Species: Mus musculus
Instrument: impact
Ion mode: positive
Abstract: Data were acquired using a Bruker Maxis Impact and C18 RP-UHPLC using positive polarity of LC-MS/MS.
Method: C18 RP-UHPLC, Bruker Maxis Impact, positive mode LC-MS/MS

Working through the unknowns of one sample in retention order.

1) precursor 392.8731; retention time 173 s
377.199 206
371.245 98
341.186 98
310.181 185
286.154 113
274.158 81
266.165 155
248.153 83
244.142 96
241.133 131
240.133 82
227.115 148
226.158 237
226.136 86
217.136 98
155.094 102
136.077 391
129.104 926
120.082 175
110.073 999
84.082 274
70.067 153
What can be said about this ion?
Fragments with one fitting formula: 84.082 C5H10N+. Possible markers: 84.082 (lysine or pipecolate immonium). No confident formula. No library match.

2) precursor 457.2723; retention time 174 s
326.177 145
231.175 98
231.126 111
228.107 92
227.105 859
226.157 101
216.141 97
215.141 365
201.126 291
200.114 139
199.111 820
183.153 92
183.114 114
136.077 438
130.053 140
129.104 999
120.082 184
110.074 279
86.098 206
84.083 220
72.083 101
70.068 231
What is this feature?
Fragments with one fitting formula: 86.098 C5H12N+. Possible markers: 86.098 (leucine or isoleucine immonium). Formula candidates: C23H41N2O5S+ 0.10. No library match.

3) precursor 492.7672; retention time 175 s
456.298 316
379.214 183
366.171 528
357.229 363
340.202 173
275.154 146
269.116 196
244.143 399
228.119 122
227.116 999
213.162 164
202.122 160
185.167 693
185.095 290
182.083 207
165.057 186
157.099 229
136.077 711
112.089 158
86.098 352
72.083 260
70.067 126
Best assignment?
Fragments with one fitting formula: 86.098 C5H12N+. Possible markers: 86.098 (leucine or isoleucine immonium). No confident formula. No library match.

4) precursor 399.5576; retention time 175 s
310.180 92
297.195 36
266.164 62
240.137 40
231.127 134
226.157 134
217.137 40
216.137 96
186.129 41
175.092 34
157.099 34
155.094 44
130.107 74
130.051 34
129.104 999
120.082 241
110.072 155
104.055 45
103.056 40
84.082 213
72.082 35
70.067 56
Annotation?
Fragments with one fitting formula: 84.082 C5H10N+. Possible markers: 84.082 (lysine or pipecolate immonium). No confident formula. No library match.

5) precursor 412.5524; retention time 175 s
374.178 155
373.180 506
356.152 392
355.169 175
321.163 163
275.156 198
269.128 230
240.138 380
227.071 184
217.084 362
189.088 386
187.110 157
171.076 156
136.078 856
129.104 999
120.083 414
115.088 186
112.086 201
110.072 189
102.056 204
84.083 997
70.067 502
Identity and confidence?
Fragments with one fitting formula: 115.088 C5H11N2O+, 102.056 C4H8NO2+. No confident formula. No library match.

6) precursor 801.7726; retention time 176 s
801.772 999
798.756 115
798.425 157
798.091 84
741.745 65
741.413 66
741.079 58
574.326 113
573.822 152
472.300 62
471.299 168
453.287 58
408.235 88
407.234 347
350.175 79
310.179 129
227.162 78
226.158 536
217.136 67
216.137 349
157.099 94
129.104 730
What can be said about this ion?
No confident formula. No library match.

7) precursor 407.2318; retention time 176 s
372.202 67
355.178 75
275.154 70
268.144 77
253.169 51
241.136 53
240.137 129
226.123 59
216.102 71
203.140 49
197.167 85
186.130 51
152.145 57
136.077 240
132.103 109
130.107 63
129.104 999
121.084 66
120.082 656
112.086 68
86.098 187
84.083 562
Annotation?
Fragments with one fitting formula: 152.145 C10H18N+, 86.098 C5H12N+. Possible markers: 86.098 (leucine or isoleucine immonium). No confident formula. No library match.

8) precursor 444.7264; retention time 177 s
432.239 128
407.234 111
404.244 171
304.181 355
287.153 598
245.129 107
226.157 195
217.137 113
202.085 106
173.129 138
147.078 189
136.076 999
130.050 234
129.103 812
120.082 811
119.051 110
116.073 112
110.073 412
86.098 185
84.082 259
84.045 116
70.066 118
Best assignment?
Fragments with one fitting formula: 86.098 C5H12N+, 84.082 C5H10N+, 84.045 C4H6NO+, 70.066 C4H8N+. Possible markers: 84.082 (lysine or pipecolate immonium). No confident formula. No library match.
